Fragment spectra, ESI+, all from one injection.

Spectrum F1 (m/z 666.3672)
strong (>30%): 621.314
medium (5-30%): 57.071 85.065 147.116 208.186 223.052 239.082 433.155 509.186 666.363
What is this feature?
Small ions: 147.116 C11H15+, 85.065 C5H9O+. Observed at 5.5 min.

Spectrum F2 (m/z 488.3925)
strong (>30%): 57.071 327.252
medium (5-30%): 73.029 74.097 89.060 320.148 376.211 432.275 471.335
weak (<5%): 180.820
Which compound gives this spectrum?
Fragment formulas: 327.252 C19H35O4+, 57.071 C4H9+. Ion formula probably C27H54NO6+. Observed at 4.6 min.

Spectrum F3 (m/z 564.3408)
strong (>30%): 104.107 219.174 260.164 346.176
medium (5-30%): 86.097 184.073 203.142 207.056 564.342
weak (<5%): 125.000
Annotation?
Tentative formulas, best first: C33H46N3O5+ 0.18. Small ions: 104.107 C5H14NO+, 86.097 C5H12N+. Possible markers: 104.107 (choline). Observed at 4.4 min.

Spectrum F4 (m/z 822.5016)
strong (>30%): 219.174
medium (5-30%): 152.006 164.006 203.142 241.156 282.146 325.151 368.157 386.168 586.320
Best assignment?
Peaks explained: 219.174 C15H23O+, 164.006 C4H3N3NaO3+. Likely formula C48H69N3O7 ([M+Na]+, ion C48H69N3NaO7+). Observed at 4.4 min.
Possible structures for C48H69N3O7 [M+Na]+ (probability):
  CC(C)(C)c1cc(Cn2c(=O)n(Cc3cc(C(C)(C)C)c(O)c(C(C)(C)C)c3)c(=O)n(Cc3cc(C(C)(C)C)c(O)c(C(C)(C)CO)c3)c2=O)cc(C(C)(C)C)c1O (in silico): 0.07
  CC(C)(C)c1cc(Cn2c(=O)n(Cc3cc(C(C)(C)C)c(O)c(C(C)(C)C)c3)c(=O)n(C(O)c3cc(C(C)(C)C)c(O)c(C(C)(C)C)c3)c2=O)cc(C(C)(C)C)c1O (in silico): 0.04
  CC(C)(C)c1cc(Cn2c(=O)n(Cc3cc(C(C)(C)C)c(O)c(C(C)(C)C)c3)c(=O)n(Cc3cc(C(C)(C)C)c(O)c(C(C)(C)C)c3O)c2=O)cc(C(C)(C)C)c1O (in silico): 0.04
  something else: 0.85

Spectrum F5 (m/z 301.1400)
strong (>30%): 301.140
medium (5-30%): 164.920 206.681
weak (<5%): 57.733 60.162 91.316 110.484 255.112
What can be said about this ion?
Composition C16H22NaO4+; not identified further. Another ion of the same compound would help confirm this. Observed at 3.7 min.

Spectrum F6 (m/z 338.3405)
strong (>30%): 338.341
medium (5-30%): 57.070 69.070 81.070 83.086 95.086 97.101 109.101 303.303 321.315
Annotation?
Fragments: 83.086 C6H11+, 69.070 C5H9+. Likely formula C22H43NO ([M+H]+, ion C22H44NO+). Class: Fatty Acyls. Observed at 5.0 min.

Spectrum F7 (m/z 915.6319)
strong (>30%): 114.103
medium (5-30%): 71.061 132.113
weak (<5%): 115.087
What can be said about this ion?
Small ions: 132.113 C5H14N3O+, 114.103 C5H12N3+, 71.061 C3H7N2+. Observed at 4.5 min.

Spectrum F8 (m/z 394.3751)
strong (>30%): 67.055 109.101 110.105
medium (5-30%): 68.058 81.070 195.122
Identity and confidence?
Small ions: 109.101 C8H13+, 81.070 C6H9+, 67.055 C5H7+. Observed at 5.1 min.

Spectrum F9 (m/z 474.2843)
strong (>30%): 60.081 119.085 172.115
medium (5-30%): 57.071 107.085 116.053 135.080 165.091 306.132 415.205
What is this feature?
Small ions: 119.085 C9H11+, 60.081 C3H10N+, 57.071 C4H9+. Observed at 4.1 min.

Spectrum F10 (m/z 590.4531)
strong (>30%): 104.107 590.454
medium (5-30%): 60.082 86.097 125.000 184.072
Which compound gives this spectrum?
Fragments: 125.000 C2H6O4P+, 104.107 C5H14NO+, 86.097 C5H12N+. A weak lead: LPC O-24:2, C32H64NO6P, [M+H]+. Observed at 4.5 min.

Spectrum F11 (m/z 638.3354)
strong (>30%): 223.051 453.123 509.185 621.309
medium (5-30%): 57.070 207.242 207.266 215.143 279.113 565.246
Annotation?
[M+NH4]+ of C33H50O7P2; best candidate, uncertain: CC(C)(C)c1ccc(OP2OCC3(CO2)COP(=O)(Oc2ccc(C(C)(C)C)cc2C(C)(C)C)OC3)c(C(C)(C)C)c1. Observed at 5.0 min.
Possible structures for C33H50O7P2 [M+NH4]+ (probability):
  CC(C)(C)c1ccc(OP2OCC3(CO2)COP(=O)(Oc2ccc(C(C)(C)C)cc2C(C)(C)C)OC3)c(C(C)(C)C)c1: 0.53
  something else: 0.47

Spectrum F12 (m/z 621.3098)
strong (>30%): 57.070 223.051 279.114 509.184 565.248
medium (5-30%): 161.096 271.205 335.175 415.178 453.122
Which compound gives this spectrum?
Main product ions: 565.248 C29H43O7P2+, 509.184 C25H35O7P2+, 279.114 C15H20O3P+, 57.070 C4H9+. Likely formula C33H50O7P2 ([M+H]+, ion C33H51O7P2+). Observed at 5.5 min.
Possible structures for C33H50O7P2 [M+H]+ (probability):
  CC(C)(C)c1ccc(OP2OCC3(CO2)COP(=O)(Oc2ccc(C(C)(C)C)cc2C(C)(C)C)OC3)c(C(C)(C)C)c1: 0.30
  CC(C)(C)c1ccc(OP2(=O)OCC3(CO2)COP(=O)(c2ccc(C(C)(C)C)cc2C(C)(C)C)OC3)c(C(C)(C)C)c1 (in silico): 0.03
  something else: 0.67

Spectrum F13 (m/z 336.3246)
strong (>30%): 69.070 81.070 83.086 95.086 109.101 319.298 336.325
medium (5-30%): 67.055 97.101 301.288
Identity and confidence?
Assigned ions: 95.086 C7H11+, 81.070 C6H9+, 69.070 C5H9+. Composition C22H42NO+; not identified further. Observed at 3.6 min.

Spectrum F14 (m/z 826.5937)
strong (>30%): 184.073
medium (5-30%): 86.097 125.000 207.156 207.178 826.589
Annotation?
Likely formula C46H84NO9P ([M+H]+, ion C46H85NO9P+). Class: Glycerophospholipids. Observed at 5.0 min.

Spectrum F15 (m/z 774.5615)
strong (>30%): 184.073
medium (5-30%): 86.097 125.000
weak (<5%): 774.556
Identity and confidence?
Likely formula C42H80NO9P ([M+H]+, ion C42H81NO9P+). Class: Glycerophospholipids. Observed at 5.0 min.

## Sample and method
Organism: Homo sapiens
Mass spectrometer: Q-Exactive HF
Time: before training
Treatment: before mindfulness training (control)
Study: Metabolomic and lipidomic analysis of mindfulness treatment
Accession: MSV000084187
